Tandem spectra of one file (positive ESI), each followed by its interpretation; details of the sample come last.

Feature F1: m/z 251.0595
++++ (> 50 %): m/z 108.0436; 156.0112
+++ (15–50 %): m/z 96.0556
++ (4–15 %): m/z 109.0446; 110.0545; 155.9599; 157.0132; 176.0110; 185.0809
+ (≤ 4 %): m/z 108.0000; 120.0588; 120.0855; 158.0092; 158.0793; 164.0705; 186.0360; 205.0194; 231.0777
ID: Likely Sulfadiazine, Nc1ccc(S(=O)(=O)Nc2ncccn2)cc1 (C10H10N4O2S, [M+H]+). Class: Benzene and substituted derivatives. It comes off at 1.2 min.
Candidates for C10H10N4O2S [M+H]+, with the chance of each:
  Sulfadiazine, Nc1ccc(S(=O)(=O)Nc2ncccn2)cc1, p=71%
  4-amino-N-pyrazin-2-ylbenzenesulfonamide, Nc1ccc(S(=O)(=O)Nc2cnccn2)cc1, p=13%
  not listed, p=16%
Assigned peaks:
  185.0809 = C10H9N4+ (loss of H2O2S)
  156.0112 = C6H6NO2S+ (loss of C4H5N3)
  108.0436 = C6H6NO+ (loss of C4H5N3OS)
  96.0556 = C4H6N3+ (loss of C6H5NO2S)

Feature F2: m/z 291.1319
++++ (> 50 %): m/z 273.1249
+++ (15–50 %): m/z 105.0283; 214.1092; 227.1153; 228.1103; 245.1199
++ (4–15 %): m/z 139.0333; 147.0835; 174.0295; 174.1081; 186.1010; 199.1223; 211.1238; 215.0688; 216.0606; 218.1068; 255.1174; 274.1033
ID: C15H19N2O4+; most likely C15H18N2O4 as [M+H]+. No structure assigned. It comes off at 1.5 min.
Assigned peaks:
  273.1249 = C15H17N2O3+ (loss of H2O)
  215.0688 = C13H11O3+ (loss of C2H8N2O)
  211.1238 = C14H15N2+ (loss of CH4O4)
  199.1223 = C13H15N2+ (loss of C2H4O4)
  105.0283 = C2H5N2O3+ (loss of C13H14O)

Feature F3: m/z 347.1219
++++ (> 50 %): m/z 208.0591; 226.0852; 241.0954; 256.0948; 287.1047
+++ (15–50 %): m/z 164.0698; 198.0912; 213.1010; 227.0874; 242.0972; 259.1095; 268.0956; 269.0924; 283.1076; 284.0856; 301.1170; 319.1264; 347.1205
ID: C17H19N2O6+; most likely C17H18N2O6 as [M+H]+. No structure assigned. It comes off at 2.7 min.
Assigned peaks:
  347.1205 = C17H19N2O6+ precursor
  319.1264 = C16H19N2O5+ (loss of CO)
  301.1170 = C16H17N2O4+ (loss of CH2O2)
  283.1076 = C16H15N2O3+ (loss of CH2O2 + H2O)
  269.0924 = C15H13N2O3+ (loss of C2H6O3)
  268.0956 = C16H14NO3+ (loss of CH5NO3)
  256.0948 = C15H14NO3+ (loss of C2H5NO3)
  241.0954 = C14H13N2O2+ (loss of C3H6O4)
  226.0852 = C14H12NO2+ (loss of C3H7NO4)
  213.1010 = C13H13N2O+ (loss of C4H6O5)
  208.0591 = C10H10NO4+ (loss of C7H9NO2)
  198.0912 = C13H12NO+ (loss of C4H7NO5)
  164.0698 = C9H10NO2+ (loss of C8H9NO4)

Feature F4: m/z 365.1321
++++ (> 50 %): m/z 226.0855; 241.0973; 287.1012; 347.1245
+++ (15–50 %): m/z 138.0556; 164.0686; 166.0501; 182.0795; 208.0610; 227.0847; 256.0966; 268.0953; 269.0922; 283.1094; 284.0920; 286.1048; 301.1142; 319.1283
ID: Likely calcium adduct ion: CaC17H27NO3S+. It comes off at 2.8 min.

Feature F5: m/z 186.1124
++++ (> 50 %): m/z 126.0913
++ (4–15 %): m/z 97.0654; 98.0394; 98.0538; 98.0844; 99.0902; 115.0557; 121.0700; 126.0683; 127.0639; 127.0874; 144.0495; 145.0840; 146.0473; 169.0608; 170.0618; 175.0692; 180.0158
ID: C9H16NO3+; most likely C9H15NO3 as [M+H]+. No structure assigned. It comes off at 2.9 min.
Assigned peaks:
  126.0913 = C7H12NO+ (loss of C2H4O2)
  97.0654 = C6H9O+ (loss of C3H7NO2)

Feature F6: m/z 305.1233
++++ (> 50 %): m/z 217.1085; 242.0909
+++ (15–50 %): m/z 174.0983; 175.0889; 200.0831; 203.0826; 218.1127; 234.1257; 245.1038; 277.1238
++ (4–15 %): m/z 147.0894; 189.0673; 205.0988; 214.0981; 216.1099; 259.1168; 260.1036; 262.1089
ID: C14H17N4O4+; most likely C14H16N4O4 as [M+H]+. No structure assigned. It comes off at 3.0 min.
Assigned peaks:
  260.1036 = C13H14N3O3+ (loss of CH3NO)
  259.1168 = C13H15N4O2+ (loss of CH2O2)
  245.1038 = C12H13N4O2+ (loss of C2H4O2)
  242.0909 = C13H12N3O2+ (loss of CH5NO2)
  217.1085 = C11H13N4O+ (loss of C3H4O3)
  214.0981 = C12H12N3O+ (loss of C2H5NO3)
  203.0826 = C11H11N2O2+ (loss of C3H6N2O2)

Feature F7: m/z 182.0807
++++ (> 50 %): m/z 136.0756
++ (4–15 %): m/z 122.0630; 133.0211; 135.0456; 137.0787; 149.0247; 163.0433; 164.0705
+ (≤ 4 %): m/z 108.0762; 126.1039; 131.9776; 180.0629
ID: C9H12NO3+; most likely C9H11NO3 as [M+H]+. No structure assigned. This scan alone may not settle the call. It comes off at 3.1 min.
Assigned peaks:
  164.0705 = C9H10NO2+ (loss of H2O)
  136.0756 = C8H10NO+ (loss of CH2O2)

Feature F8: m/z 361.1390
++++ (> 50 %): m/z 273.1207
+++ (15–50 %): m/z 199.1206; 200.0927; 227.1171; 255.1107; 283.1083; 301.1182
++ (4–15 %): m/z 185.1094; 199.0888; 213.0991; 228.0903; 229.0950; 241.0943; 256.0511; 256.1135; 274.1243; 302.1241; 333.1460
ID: C18H21N2O6+; most likely C18H20N2O6 as [M+H]+. No structure assigned. It comes off at 3.1 min.
Assigned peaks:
  333.1460 = C17H21N2O5+ (loss of CO)
  301.1182 = C16H17N2O4+ (loss of C2H4O2)
  283.1083 = C16H15N2O3+ (loss of C2H6O3)
  255.1107 = C15H15N2O2+ (loss of C3H6O4)
  227.1171 = C14H15N2O+ (loss of C4H6O5)
  200.0927 = C9H14NO4+ (loss of C9H7NO2)

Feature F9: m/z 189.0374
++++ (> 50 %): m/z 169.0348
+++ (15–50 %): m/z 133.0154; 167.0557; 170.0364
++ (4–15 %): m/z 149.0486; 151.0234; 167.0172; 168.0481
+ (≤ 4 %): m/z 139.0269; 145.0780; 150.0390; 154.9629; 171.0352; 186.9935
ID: Tentative composition C5H10NaO6+. This ion alone may not settle the call. Some main peaks are unassigned, so the spectrum may be mixed. It comes off at 3.1 min.

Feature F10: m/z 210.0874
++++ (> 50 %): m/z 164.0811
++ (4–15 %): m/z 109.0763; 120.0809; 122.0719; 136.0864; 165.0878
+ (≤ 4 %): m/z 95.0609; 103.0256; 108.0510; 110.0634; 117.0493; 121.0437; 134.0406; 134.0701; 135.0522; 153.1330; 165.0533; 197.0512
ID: C9H12N3O3+; most likely C9H11N3O3 as [M+H]+. No structure assigned. It comes off at 3.2 min.
Candidates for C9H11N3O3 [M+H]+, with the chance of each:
  4-pyrimidin-2-ylmorpholine-3-carboxylic acid, O=C(O)C1COCCN1c1ncccn1, p=19%
  2-morpholin-4-ylpyrimidine-4-carboxylic acid, O=C(O)c1ccnc(N2CCOCC2)n1, p=4%
  not listed, p=77%
Assigned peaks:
  164.0811 = C8H10N3O+ (loss of CH2O2)
  136.0864 = C7H10N3+ (loss of C2H2O3)
  122.0719 = C6H8N3+ (loss of C3H4O3)
  120.0809 = C8H10N+ (loss of CH2N2O3)
  109.0763 = C6H9N2+ (loss of C3H3NO3)

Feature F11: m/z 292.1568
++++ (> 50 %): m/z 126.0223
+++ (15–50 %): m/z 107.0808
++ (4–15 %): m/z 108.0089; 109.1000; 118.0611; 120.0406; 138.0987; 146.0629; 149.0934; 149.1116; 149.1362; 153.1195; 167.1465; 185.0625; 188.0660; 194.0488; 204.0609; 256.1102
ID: C13H26NO4S+; most likely C13H25NO4S as [M+H]+. No structure assigned. Class: Fatty Acyls. It comes off at 3.2 min.
Assigned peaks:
  194.0488 = C6H12NO4S+ (loss of C7H14)
  146.0629 = C6H12NOS+ (loss of C7H14O3)
  126.0223 = C2H8NO3S+ (loss of C11H18O)
  109.1000 = C8H13+ (loss of C5H13NO4S)

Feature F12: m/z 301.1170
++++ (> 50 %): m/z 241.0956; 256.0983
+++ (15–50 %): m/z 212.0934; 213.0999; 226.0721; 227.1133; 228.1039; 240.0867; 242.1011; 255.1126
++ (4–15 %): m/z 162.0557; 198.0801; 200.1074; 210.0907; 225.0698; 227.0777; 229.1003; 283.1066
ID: C16H17N2O4+; most likely C16H16N2O4 as [M+H]+. No structure assigned. It comes off at 3.3 min.
Assigned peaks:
  283.1066 = C16H15N2O3+ (loss of H2O)
  256.0983 = C15H14NO3+ (loss of CH3NO)
  255.1126 = C15H15N2O2+ (loss of CH2O2)
  241.0956 = C14H13N2O2+ (loss of C2H4O2)
  210.0907 = C14H12NO+ (loss of C2H5NO3)
  200.1074 = C13H14NO+ (loss of C3H3NO3)
  162.0557 = C9H8NO2+ (loss of C7H9NO2)

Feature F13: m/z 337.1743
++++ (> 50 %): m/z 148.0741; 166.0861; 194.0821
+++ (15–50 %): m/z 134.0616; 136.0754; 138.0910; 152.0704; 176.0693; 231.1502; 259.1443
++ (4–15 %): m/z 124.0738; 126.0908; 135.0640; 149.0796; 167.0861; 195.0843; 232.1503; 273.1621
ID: Formula: undetermined. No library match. It comes off at 3.4 min.

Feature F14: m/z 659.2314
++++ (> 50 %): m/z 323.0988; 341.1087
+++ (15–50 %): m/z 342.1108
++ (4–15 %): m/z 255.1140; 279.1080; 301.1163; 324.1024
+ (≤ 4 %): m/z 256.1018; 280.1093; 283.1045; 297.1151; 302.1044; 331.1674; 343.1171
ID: Tentative composition C32H36N4NaO10+. It comes off at 3.4 min.

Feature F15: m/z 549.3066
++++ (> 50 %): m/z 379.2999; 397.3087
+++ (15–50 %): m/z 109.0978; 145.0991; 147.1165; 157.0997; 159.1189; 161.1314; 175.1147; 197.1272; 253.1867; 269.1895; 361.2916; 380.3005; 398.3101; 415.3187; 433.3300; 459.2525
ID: Tentative composition C27H49O9S+. It comes off at 3.7 min.

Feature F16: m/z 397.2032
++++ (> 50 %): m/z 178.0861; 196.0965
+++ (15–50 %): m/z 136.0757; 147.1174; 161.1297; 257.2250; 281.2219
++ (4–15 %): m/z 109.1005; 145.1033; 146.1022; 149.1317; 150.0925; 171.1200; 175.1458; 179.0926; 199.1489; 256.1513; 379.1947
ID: The ion is C21H33O5S+. This scan alone may not settle the call. Some main peaks are unassigned, so the spectrum may be mixed. It comes off at 4.0 min.

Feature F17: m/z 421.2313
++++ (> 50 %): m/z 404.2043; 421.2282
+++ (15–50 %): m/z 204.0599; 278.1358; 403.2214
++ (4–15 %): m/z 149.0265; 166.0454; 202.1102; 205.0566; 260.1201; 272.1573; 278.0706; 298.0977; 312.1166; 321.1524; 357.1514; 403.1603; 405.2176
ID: Tentative composition C18H39NaO7P+. This scan alone may not settle the call. It comes off at 4.0 min.

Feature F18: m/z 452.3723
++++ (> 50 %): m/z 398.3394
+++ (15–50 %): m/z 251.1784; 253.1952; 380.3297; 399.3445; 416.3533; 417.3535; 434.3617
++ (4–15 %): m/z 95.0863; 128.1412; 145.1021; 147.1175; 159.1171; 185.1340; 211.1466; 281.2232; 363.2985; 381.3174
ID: Tentative composition C27H50NO4+. This scan alone may not settle the call. It comes off at 4.1 min.
Assigned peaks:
  434.3617 = C27H48NO3+ (loss of H2O)
  416.3533 = C27H46NO2+ (loss of 2 H2O)
  398.3394 = C27H44NO+ (loss of 3 H2O)
  381.3174 = C27H41O+ (loss of H9NO3)
  380.3297 = C27H42N+ (loss of H8O4)
  211.1466 = C16H19+
  159.1171 = C12H15+
  147.1175 = C11H15+
  145.1021 = C11H13+
  95.0863 = C7H11+

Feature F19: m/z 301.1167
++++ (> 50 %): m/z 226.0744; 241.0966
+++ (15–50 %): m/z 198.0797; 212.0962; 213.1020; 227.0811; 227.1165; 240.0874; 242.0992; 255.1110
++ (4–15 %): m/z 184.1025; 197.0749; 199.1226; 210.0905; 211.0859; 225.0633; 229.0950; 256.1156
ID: C16H17N2O4+; most likely C16H16N2O4 as [M+H]+. No structure assigned. It comes off at 4.2 min.
Assigned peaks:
  255.1110 = C15H15N2O2+ (loss of CH2O2)
  241.0966 = C14H13N2O2+ (loss of C2H4O2)
  229.0950 = C13H13N2O2+ (loss of C3H4O2)
  227.1165 = C14H15N2O+ (loss of C2H2O3)
  227.0811 = C13H11N2O2+ (loss of C3H6O2)
  213.1020 = C13H13N2O+ (loss of C3H4O3)
  211.0859 = C13H11N2O+ (loss of C3H6O3)
  210.0905 = C14H12NO+ (loss of C2H5NO3)
  199.1226 = C13H15N2+ (loss of C3H2O4)

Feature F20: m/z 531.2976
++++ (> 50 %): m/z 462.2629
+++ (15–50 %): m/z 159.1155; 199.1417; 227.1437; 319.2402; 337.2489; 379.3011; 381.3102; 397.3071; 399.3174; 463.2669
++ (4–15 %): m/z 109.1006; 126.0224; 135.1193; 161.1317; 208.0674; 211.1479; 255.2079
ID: C27H47O8S+; most likely C27H46O8S as [M+H]+. No structure assigned. This scan alone may not settle the call. It comes off at 4.2 min.
Assigned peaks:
  379.3011 = C24H43OS+ (loss of C3H4O7)
  319.2402 = C24H31+
  227.1437 = C16H19O+
  211.1479 = C16H19+
  161.1317 = C12H17+
  159.1155 = C12H15+
  109.1006 = C8H13+

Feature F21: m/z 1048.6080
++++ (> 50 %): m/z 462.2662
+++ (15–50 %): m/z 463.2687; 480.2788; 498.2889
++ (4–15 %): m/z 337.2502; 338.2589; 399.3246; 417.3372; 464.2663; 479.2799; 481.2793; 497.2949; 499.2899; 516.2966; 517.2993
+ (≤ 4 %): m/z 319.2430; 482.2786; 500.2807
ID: Tentative composition C52H94N3O14S2+. This ion alone may not settle the call. It comes off at 4.3 min.
Assigned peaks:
  399.3246 = C27H43O2+
  338.2589 = C22H32N3+

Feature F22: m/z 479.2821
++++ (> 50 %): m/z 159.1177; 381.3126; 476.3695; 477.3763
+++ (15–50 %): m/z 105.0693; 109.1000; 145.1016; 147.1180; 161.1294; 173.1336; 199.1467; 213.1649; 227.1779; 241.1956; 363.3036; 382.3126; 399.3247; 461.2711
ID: Tentative composition C27H43O5S+. This scan alone may not settle the call. It comes off at 4.3 min.
Assigned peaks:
  461.2711 = C27H41O4S+ (loss of H2O)
  399.3247 = C27H43O2+ (loss of SO3)
  381.3126 = C27H41O+ (loss of H2O4S)
  241.1956 = C18H25+
  227.1779 = C17H23+
  213.1649 = C16H21+
  199.1467 = C15H19+
  173.1336 = C13H17+
  159.1177 = C12H15+
  145.1016 = C11H13+
  109.1000 = C8H13+
  105.0693 = C8H9+

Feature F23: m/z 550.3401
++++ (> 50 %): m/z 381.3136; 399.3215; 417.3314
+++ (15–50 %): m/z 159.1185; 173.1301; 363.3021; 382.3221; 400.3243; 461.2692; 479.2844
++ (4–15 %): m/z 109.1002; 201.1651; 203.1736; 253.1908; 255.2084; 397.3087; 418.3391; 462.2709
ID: Tentative composition C27H52NO8S+. This ion alone may not settle the call. It comes off at 4.4 min.

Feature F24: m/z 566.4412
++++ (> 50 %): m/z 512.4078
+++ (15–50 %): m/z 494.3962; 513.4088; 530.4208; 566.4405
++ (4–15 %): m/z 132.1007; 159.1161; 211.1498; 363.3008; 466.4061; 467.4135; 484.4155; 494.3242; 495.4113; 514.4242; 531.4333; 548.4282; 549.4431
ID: Tentative composition C33H60NO6+. It comes off at 4.5 min.
Assigned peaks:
  566.4405 = C33H60NO6+ precursor
  548.4282 = C33H58NO5+ (loss of H2O)
  530.4208 = C33H56NO4+ (loss of 2 H2O)
  512.4078 = C33H54NO3+ (loss of 3 H2O)
  494.3962 = C33H52NO2+ (loss of H8O4)
  484.4155 = C32H54NO2+ (loss of CH6O4)
  466.4061 = C32H52NO+ (loss of CH8O5)
  159.1161 = C12H15+
  132.1007 = C6H14NO2+

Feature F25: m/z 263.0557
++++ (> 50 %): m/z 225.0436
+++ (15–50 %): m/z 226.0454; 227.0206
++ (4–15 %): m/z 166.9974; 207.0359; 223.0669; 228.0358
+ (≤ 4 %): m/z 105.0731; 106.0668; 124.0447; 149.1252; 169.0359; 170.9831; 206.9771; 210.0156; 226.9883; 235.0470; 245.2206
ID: Reads as siloxane background ion. It comes off at 4.7 min.

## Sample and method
Source given for the study: animalia
Acquired on: maXis
Preparation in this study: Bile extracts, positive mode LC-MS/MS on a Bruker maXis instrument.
Run details: material: bile; method: positive mode LC-MS/MS, maXis
Dataset: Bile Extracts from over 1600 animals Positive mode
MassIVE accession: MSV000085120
